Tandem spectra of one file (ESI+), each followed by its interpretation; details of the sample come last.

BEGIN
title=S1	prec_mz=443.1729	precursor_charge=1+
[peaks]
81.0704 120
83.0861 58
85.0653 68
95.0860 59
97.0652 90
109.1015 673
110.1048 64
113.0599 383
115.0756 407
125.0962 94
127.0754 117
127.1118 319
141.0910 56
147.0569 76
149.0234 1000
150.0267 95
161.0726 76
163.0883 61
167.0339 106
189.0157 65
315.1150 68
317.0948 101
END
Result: Fragments with one fitting formula: 127.1118 C8H15O+, 115.0756 C6H11O2+, 113.0599 C6H9O2+, 109.1015 C8H13+, 81.0704 C6H9+. Ranked ion formulas (unconfirmed): C23H28N2O5P+ (94% of fragment height). The first would be C23H27N2O5P as [M+H]+. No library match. Retention 289 s.

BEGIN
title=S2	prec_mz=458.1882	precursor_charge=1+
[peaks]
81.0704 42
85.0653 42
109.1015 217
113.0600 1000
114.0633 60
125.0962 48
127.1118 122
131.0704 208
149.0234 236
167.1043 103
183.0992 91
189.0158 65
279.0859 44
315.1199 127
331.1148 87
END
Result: Fragments with one fitting formula: 131.0704 C6H11O3+, 127.1118 C8H15O+, 113.0600 C6H9O2+, 109.1015 C8H13+. Formula: undetermined. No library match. Retention 290 s.

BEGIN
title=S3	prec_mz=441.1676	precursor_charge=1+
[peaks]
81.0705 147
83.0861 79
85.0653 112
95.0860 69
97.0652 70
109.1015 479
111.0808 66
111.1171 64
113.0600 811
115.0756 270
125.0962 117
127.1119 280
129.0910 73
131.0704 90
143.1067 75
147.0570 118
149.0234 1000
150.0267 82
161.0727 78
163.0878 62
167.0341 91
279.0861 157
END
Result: Fragments with one fitting formula: 127.1119 C8H15O+, 115.0756 C6H11O2+, 113.0600 C6H9O2+, 109.1015 C8H13+, 81.0705 C6H9+. Ranked ion formulas (unconfirmed): C21H30O8P+ (97% of fragment height). The first would be C21H29O8P as [M+H]+. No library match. Retention 290 s.

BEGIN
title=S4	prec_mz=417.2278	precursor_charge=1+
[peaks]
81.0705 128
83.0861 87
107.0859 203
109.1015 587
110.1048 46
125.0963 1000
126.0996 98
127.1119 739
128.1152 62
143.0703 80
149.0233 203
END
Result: Fragments with one fitting formula: 127.1119 C8H15O+, 109.1015 C8H13+, 107.0859 C8H11+, 83.0861 C6H11+, 81.0705 C6H9+. Ranked ion formulas (unconfirmed): C24H33O6+ (89% of fragment height). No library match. Retention 290 s.

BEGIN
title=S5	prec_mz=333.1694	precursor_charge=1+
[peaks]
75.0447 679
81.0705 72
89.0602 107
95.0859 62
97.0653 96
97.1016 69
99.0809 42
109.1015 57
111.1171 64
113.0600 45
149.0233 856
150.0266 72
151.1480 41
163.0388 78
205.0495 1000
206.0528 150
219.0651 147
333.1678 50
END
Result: Ion formula probably C19H25O5+. Retention 290 s.

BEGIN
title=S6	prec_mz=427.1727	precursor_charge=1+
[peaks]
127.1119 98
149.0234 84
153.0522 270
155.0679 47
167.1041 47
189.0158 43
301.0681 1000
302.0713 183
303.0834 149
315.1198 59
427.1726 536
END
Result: Fragments with one fitting formula: 127.1119 C8H15O+. Ranked ion formulas (unconfirmed): C22H28NaO7+ (86% of fragment height). The first would be C22H28O7 as [M+Na]+. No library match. Retention 291 s.

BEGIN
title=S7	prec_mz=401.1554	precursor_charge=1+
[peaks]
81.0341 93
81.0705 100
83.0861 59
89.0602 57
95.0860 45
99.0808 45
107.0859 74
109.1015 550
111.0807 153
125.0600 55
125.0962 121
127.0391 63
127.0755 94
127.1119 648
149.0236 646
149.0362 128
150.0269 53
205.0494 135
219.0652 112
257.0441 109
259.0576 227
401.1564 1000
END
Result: C20H26NaO7+; most likely C20H26O7 as [M+Na]+. No structure assigned. This ion alone may not settle the call. Retention 291 s.

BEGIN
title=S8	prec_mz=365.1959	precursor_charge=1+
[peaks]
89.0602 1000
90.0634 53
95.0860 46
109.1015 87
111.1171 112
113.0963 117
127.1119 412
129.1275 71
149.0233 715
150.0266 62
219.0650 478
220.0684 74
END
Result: C20H29O6+; most likely C20H28O6 as [M+H]+. No structure assigned. Retention 292 s.

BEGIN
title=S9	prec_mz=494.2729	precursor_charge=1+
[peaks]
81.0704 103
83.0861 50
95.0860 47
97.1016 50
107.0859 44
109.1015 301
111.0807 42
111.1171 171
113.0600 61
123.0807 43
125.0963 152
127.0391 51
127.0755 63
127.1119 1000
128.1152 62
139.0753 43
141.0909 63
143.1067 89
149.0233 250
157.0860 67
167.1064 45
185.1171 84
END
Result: Fragments with one fitting formula: 143.1067 C8H15O2+, 127.1119 C8H15O+, 111.1171 C8H15+, 109.1015 C8H13+, 81.0704 C6H9+. Ranked ion formulas (unconfirmed): C26H40NO8+ (96% of fragment height). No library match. Retention 292 s.

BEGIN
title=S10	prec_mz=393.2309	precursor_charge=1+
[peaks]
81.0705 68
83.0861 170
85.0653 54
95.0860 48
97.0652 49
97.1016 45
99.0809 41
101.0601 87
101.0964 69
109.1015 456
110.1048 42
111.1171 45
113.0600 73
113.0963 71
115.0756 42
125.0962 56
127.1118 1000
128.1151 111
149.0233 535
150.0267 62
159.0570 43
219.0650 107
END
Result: Fragments with one fitting formula: 127.1118 C8H15O+, 113.0600 C6H9O2+, 109.1015 C8H13+, 101.0601 C5H9O2+, 83.0861 C6H11+. Formula: undetermined. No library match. Retention 292 s.

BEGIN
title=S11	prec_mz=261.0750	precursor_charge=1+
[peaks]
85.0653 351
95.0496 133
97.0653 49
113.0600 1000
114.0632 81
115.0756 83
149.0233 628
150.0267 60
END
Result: Ion formula probably C14H13O5+. Retention 293 s.

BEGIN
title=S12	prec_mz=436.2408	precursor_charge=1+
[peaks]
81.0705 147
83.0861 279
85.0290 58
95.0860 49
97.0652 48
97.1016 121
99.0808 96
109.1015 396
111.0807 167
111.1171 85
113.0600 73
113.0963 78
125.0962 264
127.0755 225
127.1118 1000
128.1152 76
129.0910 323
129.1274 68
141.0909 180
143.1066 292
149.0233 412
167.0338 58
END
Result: Fragments with one fitting formula: 143.1066 C8H15O2+, 129.0910 C7H13O2+, 127.1118 C8H15O+, 109.1015 C8H13+, 83.0861 C6H11+. Formula: undetermined. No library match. Retention 293 s.

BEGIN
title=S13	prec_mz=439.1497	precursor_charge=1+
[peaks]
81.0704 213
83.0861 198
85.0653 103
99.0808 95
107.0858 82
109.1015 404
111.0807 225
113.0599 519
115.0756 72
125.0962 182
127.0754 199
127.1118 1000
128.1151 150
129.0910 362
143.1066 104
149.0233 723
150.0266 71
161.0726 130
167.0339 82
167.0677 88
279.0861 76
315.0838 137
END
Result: Fragments with one fitting formula: 129.0910 C7H13O2+, 127.1118 C8H15O+, 113.0599 C6H9O2+, 111.0807 C7H11O+, 109.1015 C8H13+. Formula: undetermined. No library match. Retention 294 s.

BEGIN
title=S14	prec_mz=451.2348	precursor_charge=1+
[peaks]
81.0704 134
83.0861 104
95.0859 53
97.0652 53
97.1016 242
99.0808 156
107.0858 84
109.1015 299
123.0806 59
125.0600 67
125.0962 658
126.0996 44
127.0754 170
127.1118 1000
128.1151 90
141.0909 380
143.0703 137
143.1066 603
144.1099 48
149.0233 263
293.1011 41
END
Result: Fragments with one fitting formula: 143.1066 C8H15O2+, 141.0909 C8H13O2+, 127.1118 C8H15O+, 109.1015 C8H13+, 97.1016 C7H13+. Ranked ion formulas (unconfirmed): C23H36N2O5P+ (92% of fragment height). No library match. Retention 294 s.

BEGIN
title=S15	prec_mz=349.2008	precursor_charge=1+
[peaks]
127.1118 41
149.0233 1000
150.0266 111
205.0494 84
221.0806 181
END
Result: C20H29O5+; most likely C20H28O5 as [M+H]+. No structure assigned. Retention 294 s.

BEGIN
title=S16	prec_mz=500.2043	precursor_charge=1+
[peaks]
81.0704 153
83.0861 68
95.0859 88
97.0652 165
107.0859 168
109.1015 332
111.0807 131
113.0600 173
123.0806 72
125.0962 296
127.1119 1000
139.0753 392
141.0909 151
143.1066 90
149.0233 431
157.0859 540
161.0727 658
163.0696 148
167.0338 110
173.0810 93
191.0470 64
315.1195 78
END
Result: Fragments with one fitting formula: 157.0859 C8H13O3+, 127.1119 C8H15O+, 113.0600 C6H9O2+, 109.1015 C8H13+, 107.0859 C8H11+. Ranked ion formulas (unconfirmed): C23H35NO9P+ (96% of fragment height). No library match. Retention 295 s.

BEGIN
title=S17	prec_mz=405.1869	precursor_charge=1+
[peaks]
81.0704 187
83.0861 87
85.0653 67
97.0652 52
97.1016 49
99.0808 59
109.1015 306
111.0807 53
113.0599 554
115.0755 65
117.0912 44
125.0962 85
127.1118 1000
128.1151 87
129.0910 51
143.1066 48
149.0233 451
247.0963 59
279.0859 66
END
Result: Fragments with one fitting formula: 127.1118 C8H15O+, 113.0599 C6H9O2+, 109.1015 C8H13+, 83.0861 C6H11+, 81.0704 C6H9+. Formula: undetermined. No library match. Retention 295 s.

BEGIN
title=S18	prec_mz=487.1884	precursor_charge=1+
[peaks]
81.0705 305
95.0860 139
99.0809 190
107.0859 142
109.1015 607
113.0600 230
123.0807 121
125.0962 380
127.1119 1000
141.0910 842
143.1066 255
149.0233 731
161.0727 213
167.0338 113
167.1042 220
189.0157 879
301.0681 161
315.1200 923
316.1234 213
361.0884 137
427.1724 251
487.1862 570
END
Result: Fragments with one fitting formula: 143.1066 C8H15O2+, 141.0910 C8H13O2+, 127.1119 C8H15O+, 109.1015 C8H13+, 81.0705 C6H9+. Ranked ion formulas (unconfirmed): C19H32N2NaO11+ (96% of fragment height). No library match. Retention 295 s.

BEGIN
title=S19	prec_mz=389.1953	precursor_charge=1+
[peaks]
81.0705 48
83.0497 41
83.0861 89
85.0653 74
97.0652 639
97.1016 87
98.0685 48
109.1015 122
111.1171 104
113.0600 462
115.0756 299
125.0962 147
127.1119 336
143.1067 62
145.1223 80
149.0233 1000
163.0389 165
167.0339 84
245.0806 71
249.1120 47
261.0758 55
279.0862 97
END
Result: Fragments with one fitting formula: 127.1119 C8H15O+, 115.0756 C6H11O2+, 113.0600 C6H9O2+, 109.1015 C8H13+, 97.0652 C6H9O+. Ranked ion formulas (unconfirmed): C22H29O6+ (97% of fragment height). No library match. Retention 296 s.

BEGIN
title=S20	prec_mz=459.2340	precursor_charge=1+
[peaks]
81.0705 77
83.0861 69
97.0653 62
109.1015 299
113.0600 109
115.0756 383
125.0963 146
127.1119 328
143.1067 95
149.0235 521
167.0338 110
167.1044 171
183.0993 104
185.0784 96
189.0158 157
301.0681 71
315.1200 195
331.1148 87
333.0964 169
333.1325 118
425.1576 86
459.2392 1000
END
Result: Fragments with one fitting formula: 143.1067 C8H15O2+, 127.1119 C8H15O+, 115.0756 C6H11O2+, 113.0600 C6H9O2+, 109.1015 C8H13+. Ranked ion formulas (unconfirmed): C24H36NaO7+ (91% of fragment height). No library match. Retention 296 s.

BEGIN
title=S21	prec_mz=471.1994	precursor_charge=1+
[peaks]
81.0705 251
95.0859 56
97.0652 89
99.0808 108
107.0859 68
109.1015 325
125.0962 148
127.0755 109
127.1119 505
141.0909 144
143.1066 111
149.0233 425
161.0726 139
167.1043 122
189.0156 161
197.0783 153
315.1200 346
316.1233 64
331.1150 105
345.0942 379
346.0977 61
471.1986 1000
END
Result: Fragments with one fitting formula: 143.1066 C8H15O2+, 141.0909 C8H13O2+, 127.1119 C8H15O+, 109.1015 C8H13+, 81.0705 C6H9+. Ranked ion formulas (unconfirmed): C24H32NaO8+ (89% of fragment height). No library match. Retention 297 s.

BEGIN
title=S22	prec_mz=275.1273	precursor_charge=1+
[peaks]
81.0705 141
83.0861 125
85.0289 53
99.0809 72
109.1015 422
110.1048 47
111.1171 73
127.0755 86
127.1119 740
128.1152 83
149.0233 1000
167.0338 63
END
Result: C16H19O4+; most likely C16H18O4 as [M+H]+. No structure assigned. Retention 297 s.

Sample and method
Organism listed for the study: Bike
Instrument: Q Exactive
Preparation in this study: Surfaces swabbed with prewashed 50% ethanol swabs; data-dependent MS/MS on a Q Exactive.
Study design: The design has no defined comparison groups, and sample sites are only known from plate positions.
Material: swab of bike, helmet or lock surface
Setting: bike and helmet surfaces
Extract: 50% ethanol swab
Project: Wide MS Course Human Habitat Group 1
Accession: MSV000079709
